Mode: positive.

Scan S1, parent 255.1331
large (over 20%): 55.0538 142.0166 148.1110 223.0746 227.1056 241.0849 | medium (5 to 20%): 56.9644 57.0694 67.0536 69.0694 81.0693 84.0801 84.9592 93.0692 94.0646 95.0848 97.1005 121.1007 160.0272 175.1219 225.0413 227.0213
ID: Tentative composition C12H19N2O4+. Another ion of the same compound would help confirm this. Some main peaks are unassigned, so the spectrum may be mixed. Retention time: 6.3 min.

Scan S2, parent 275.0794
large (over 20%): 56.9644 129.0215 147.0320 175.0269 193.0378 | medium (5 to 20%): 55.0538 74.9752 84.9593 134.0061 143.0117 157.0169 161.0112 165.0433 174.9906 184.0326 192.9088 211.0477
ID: Losses from the precursor: C6H10O4 to 129.0215. Small ions: 55.0538 C4H7+. No formula scored well. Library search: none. Retention time: 6.3 min.

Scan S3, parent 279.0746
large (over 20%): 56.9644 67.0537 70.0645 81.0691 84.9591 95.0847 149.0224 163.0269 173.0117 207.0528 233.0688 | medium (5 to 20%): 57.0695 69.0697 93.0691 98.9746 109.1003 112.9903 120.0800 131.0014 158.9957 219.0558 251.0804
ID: Likely calcium adduct ion: CaC9H19O7+. (p = 0.51). Retention time: 5.9 min.

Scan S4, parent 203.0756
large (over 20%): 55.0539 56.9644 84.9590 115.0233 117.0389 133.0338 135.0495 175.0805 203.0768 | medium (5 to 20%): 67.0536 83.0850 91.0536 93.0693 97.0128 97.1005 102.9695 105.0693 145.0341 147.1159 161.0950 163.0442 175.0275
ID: Losses from the precursor: CO to 175.0805. No formula scored well. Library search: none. Retention time: 5.9 min.

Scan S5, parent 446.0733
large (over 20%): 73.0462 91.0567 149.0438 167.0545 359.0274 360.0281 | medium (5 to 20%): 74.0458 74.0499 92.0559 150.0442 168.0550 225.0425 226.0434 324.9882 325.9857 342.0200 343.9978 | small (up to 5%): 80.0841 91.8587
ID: Likely siloxane background ion. (p = 0.95). Retention time: 6.1 min.

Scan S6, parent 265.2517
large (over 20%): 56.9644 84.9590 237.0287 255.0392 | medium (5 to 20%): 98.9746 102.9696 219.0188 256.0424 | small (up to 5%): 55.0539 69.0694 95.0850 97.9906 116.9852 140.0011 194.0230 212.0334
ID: Ion formula C18H33O+; adduct and structure open. A better scan would help confirm this. Some main peaks are unassigned, so the spectrum may be mixed. Retention time: 6.0 min.

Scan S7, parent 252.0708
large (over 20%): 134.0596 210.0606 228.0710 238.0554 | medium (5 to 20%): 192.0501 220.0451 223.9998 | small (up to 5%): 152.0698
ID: Losses from the precursor: CH4O to 220.0451, C2H2O to 210.0606, C2H4O2 to 192.0501. Ranked ion formulas (unconfirmed): C9H18NO3S2+ (score 0.33, explains 73%). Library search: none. Retention time: 5.9 min.

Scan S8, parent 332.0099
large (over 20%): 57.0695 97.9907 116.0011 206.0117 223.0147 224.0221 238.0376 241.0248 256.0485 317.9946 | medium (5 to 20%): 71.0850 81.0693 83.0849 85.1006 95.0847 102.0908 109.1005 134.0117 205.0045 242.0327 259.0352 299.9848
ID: Small ions: 109.1005 C8H13+, 102.0908 C5H12NO+, 95.0847 C7H11+, 85.1006 C6H13+, 83.0849 C6H11+, 81.0693 C6H9+, 71.0850 C5H11+, 57.0695 C4H9+. No formula scored well. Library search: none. Retention time: 5.8 min.

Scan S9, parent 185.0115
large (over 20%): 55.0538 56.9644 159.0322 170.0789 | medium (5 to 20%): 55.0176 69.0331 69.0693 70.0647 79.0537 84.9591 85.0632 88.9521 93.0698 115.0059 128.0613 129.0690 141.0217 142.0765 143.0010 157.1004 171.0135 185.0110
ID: Losses from the precursor: C2H2O to 143.0010, CO2 to 141.0217. Small ions: 69.0331 C4H5O+, 55.0176 C3H3O+. No formula scored well. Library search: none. Retention time: 6.0 min.

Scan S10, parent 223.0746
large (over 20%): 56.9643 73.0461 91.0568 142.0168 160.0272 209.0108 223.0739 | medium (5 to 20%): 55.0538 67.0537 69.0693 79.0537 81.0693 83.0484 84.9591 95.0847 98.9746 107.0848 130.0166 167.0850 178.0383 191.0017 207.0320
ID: Tentative composition C15H11O2+. The call may need more than this one scan. Some main peaks are unassigned, so the spectrum may be mixed. Retention time: 6.3 min.

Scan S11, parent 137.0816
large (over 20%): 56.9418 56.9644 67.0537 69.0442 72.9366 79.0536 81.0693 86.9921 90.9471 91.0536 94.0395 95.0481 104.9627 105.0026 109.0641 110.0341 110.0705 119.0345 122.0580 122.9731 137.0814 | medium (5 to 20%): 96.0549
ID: Tentative composition C6H9N4+. Retention time: 6.1 min.

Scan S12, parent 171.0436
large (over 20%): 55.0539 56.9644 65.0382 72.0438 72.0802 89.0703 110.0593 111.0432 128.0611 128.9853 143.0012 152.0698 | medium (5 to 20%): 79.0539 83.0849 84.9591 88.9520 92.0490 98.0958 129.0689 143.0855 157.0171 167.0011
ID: Small ions: 110.0593 C6H8NO+, 92.0490 C6H6N+, 89.0703 C3H9N2O+, 65.0382 C5H5+. No formula scored well. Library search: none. Retention time: 5.9 min.

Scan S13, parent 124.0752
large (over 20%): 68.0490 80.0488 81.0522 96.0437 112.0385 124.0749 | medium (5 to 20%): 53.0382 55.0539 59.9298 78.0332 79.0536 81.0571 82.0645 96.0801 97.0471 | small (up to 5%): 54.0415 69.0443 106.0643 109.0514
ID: Ion C7H10NO+, likely [M+H]+ of C7H9NO; structure open. Retention time: 5.7 min.

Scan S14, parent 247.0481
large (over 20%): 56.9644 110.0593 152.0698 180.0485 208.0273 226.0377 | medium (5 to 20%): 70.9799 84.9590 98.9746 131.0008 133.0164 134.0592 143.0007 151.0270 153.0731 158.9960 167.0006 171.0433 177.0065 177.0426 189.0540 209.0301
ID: Likely calcium adduct ion: CaC8H15O6+. (p = 0.59). Retention time: 5.8 min.

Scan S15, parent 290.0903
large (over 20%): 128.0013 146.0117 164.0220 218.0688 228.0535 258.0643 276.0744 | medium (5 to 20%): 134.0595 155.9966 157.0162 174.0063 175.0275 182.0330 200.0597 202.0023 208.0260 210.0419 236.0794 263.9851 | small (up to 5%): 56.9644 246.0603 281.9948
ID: Likely metal adduct ion. (p = 0.86). Retention time: 5.8 min.

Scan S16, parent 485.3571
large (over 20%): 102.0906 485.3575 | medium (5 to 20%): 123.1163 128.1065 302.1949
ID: [M+H]+ of C26H48N2O6, probably CC1(C)CC(OC(=O)CCC(=O)OC2CC(C)(C)N(CCO)C(C)(C)C2)CC(C)(C)N1CCO. (p = 0.72). Retention time: 6.3 min.
Assigned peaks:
  485.3575 = precursor
  302.1949 = C15H28NO5+ (*OC(=O)CCC(=O)OC1CC(C)(C)N(CCO)C(C)(C)C1)
  128.1065 = C7H14NO+
  123.1163 = C9H15+
  102.0906 = C5H12NO+
Possible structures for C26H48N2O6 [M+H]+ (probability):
  72% CC1(C)CC(OC(=O)CCC(=O)OC2CC(C)(C)N(CCO)C(C)(C)C2)CC(C)(C)N1CCO
  4% CCON1C(C)(C)CC(OC(=O)CCC(=O)OC2CC(C)(C)N(OCC)C(C)(C)C2)CC1(C)C
  24% none of these

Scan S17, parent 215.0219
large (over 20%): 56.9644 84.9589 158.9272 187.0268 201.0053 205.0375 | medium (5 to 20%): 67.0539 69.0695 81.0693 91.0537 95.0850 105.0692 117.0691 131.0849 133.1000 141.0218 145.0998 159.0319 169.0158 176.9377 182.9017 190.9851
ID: Likely calcium adduct ion: CaC7H11O5+. (p = 0.58). Retention time: 6.5 min.

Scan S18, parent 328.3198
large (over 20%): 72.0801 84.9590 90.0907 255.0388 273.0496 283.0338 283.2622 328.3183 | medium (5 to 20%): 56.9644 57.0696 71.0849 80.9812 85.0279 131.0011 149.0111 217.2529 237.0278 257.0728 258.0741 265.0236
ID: Tentative composition C20H42NO2+. Some main peaks are unassigned, so the spectrum may be mixed. Retention time: 6.1 min.

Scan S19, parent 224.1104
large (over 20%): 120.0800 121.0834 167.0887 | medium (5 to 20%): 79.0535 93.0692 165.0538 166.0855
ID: Ion formula C11H15N2O3+; adduct and structure open. What was isolated is the M+1 isotope of that ion. Retention time: 6.5 min.

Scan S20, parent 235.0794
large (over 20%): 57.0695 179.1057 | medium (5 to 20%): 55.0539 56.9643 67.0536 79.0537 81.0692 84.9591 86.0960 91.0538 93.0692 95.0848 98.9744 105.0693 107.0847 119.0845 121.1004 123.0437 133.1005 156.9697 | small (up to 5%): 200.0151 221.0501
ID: Small ions: 133.1005 C10H13+, 121.1004 C9H13+, 119.0845 C9H11+, 107.0847 C8H11+, 105.0693 C8H9+, 95.0848 C7H11+, 93.0692 C7H9+, 91.0538 C7H7+, 81.0692 C6H9+, 79.0537 C6H7+, 67.0536 C5H7+, 57.0695 C4H9+, 55.0539 C4H7+. No formula scored well. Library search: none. Retention time: 6.1 min.

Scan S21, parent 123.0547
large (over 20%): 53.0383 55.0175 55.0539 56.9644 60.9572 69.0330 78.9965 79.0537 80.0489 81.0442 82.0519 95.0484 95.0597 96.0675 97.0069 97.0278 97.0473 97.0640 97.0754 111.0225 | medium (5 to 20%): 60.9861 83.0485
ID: Ion formula C6H7N2O+; adduct and structure open. A better scan would help confirm this. Some main peaks are unassigned, so the spectrum may be mixed. Retention time: 6.1 min.

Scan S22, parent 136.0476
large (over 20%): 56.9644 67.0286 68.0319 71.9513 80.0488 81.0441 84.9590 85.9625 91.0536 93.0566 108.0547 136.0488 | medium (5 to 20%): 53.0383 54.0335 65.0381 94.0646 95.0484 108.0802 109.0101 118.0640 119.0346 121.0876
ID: Ion formula C4H7N3NaO+; adduct and structure open. Another ion of the same compound would help confirm this. Retention time: 6.1 min.

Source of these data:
Organism or sample type: Homo sapiens
Instrument: Orbitrap Fusion Lumos
Sample: group: suite 2 material C; method: C18 HSS T3, positive mode; extract: cold ethanol protein precipitation; material: plasma (NIST RM 8231 suite)
Data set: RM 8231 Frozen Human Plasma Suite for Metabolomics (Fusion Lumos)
